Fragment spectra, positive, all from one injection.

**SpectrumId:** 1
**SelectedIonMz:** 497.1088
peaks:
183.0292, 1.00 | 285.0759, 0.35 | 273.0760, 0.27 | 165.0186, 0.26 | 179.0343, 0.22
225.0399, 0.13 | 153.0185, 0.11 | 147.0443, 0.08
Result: Best ion formula, uncertain: C25H21O11+. This ion alone may not settle the call. Estimated probability 0.51. Retention 9.6 min.
Peaks:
  147.0443 C9H7O2+
  153.0185 C7H5O4+
  165.0186 C8H5O4+
  179.0343 C9H7O4+
  183.0292 C8H7O5+
  225.0399 C10H9O6+
  273.0760 C15H13O5+
  285.0759 C16H13O5+

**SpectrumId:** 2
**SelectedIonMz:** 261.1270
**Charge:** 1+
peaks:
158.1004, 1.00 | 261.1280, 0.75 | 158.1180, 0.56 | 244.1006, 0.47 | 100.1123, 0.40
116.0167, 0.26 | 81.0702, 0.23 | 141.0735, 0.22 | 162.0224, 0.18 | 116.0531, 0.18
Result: [M+H]+ of C11H20N2O3S; a weak lead is 2-[(2-pentyl-1,3-thiazolidine-4-carbonyl)amino]acetic acid, CCCCCC1NC(C(=O)NCC(=O)O)CS1 or something close to it. Class: Carboxylic acids and derivatives. Estimated probability 0.65. Retention 9.6 min.
Peaks:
  81.0702 C6H9+
  100.1123 C6H14N+
  116.0167 C4H6NOS+
  116.0531 C5H10NS+
  141.0735 C8H13S+
  158.1004 C8H16NS+
  158.1180 C8H16NO2+
  162.0224 C5H8NO3S+
  244.1006 C11H18NO3S+
  261.1280 C11H21N2O3S+ (precursor)
Structure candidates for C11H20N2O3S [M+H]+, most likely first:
  2-[(2-pentyl-1,3-thiazolidine-4-carbonyl)amino]acetic acid, CCCCCC1NC(C(=O)NCC(=O)O)CS1: 0.65
  something else: 0.35

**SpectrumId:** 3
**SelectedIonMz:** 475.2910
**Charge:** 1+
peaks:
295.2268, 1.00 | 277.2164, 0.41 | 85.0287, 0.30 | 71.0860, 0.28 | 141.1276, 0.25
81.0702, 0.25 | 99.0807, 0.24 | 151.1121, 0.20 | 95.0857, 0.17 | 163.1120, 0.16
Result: Best ion formula, uncertain: C24H43O9+. Estimated probability 0.76. Retention 9.6 min.
Peaks:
  71.0860 C5H11+
  81.0702 C6H9+
  85.0287 C4H5O2+
  95.0857 C7H11+
  99.0807 C6H11O+
  141.1276 C9H17O+
  151.1121 C10H15O+
  163.1120 C11H15O+
  277.2164 C18H29O2+
  295.2268 C18H31O3+

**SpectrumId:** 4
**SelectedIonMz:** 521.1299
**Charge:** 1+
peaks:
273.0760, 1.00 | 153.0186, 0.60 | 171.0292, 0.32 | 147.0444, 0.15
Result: [M+H]+ of C24H24O13; a weak lead is O=C(O)CC(=O)OCC1OC(Oc2cc(O)c3c(c2)OC(c2ccc(O)cc2)CC3=O)C(O)C(O)C1O or something close to it. Class: Flavonoids. Estimated probability 0.53. Retention 9.6 min.
Peaks:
  147.0444 C9H7O2+
  153.0186 C7H5O4+
  171.0292 C7H7O5+
  273.0760 C15H13O5+
Structure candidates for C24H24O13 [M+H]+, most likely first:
  O=C(O)CC(=O)OCC1OC(Oc2cc(O)c3c(c2)OC(c2ccc(O)cc2)CC3=O)C(O)C(O)C1O: 0.30
  O=C(O)CC(=O)OCC1OC(Oc2ccc(C3CC(=O)c4c(O)cc(O)cc4O3)cc2)C(O)C(O)C1O (in silico): 0.04
  something else: 0.66

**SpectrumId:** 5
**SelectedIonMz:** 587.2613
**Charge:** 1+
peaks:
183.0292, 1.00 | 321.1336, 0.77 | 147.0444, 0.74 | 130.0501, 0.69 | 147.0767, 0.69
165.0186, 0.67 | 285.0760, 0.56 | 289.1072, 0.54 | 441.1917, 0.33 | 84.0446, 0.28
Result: By mass alone: 147.0767 C5H11N2O3+, 130.0501 C5H8NO3+, 84.0446 C4H6NO+. Often a marker: 84.0446 (glutamate or glutamine fragment); isomers are possible. Tentative formulas, best first: C30H39N2O10+ (score 0.12, explains 100%). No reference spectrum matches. Retention 9.6 min.

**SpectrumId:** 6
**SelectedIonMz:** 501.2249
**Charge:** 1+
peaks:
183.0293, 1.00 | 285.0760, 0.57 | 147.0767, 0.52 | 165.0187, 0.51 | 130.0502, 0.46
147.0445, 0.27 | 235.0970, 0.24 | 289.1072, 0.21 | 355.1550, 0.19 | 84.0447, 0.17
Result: By mass alone: 147.0767 C5H11N2O3+, 130.0502 C5H8NO3+, 84.0447 C4H6NO+. Often a marker: 84.0447 (glutamate or glutamine fragment); isomers are possible. Tentative formulas, best first: C21H38N2NaO8S+ (score 0.20, explains 100%); C26H33N2O8+ (score 0.11, explains 94%). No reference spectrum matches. Retention 9.6 min.

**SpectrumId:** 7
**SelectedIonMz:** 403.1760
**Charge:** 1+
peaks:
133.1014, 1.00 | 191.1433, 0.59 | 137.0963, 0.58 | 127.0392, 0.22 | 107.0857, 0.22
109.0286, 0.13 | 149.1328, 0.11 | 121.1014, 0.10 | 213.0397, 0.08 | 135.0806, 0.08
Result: Ion C22H27O7+, likely [M+H]+ of C22H26O7; structure open. Estimated probability 0.81. Retention 9.7 min.
Peaks:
  107.0857 C8H11+
  109.0286 C6H5O2+
  121.1014 C9H13+
  127.0392 C6H7O3+
  133.1014 C10H13+
  135.0806 C9H11O+
  137.0963 C9H13O+
  149.1328 C11H17+
  191.1433 C13H19O+
  213.0397 C9H9O6+

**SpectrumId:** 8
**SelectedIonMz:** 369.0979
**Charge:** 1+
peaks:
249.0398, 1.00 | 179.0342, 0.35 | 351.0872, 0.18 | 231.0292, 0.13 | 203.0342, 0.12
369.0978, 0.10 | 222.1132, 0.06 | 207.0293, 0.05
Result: Ion C20H17O7+, likely [M+H]+ of C20H16O7; structure open. Estimated probability 0.84. Retention 9.7 min.
Peaks:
  179.0342 C9H7O4+
  203.0342 C11H7O4+
  207.0293 C10H7O5+
  231.0292 C12H7O5+
  249.0398 C12H9O6+
  351.0872 C20H15O6+
  369.0978 C20H17O7+ (precursor)

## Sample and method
Source: Solanum lycopersicum
MS platform: Q Exactive
Material: Core
Extract: methanol-water (1:1)
Method: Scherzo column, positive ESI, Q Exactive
Study: Tomato Endophyte Positive Mode
Tags: Tomato, Endophyte
Accession: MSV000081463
